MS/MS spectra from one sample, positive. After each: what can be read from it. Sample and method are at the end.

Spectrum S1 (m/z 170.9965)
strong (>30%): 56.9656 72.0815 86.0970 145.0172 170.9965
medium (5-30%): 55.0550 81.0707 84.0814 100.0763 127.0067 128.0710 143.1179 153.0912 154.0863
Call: Losses from the precursor: CO2 to 127.0067. Eluted at 0.5 min.

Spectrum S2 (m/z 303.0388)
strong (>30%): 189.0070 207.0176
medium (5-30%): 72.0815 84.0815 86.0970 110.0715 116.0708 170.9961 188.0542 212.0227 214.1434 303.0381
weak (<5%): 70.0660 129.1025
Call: Losses from the precursor: C5H8O4 to 170.9961. By mass alone: 116.0708 C5H10NO2+, 110.0715 C5H8N3+, 86.0970 C5H12N+. Eluted at 0.5 min.

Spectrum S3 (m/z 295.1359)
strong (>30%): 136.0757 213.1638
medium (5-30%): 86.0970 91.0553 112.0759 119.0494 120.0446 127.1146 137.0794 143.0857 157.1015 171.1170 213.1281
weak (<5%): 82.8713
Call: By mass alone: 171.1170 C13H15+, 157.1015 C12H13+, 143.0857 C11H11+, 136.0757 C8H10NO+, 112.0759 C6H10NO+, 86.0970 C5H12N+. Eluted at 2.5 min.

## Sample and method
Organism: Rattus norvegicus
Mass spectrometer: Q Exactive
Run details: treatment: control diet; latitude and longitude as deposited: 42.06 N, 87.67 W; extract: methanol-water methanol-water (1:1); method: C18 reverse phase, positive mode, Q Exactive; time: time point 2; strain: Sprague Dawley; material: feces
Study: ONR Primary - Stool and Plasma
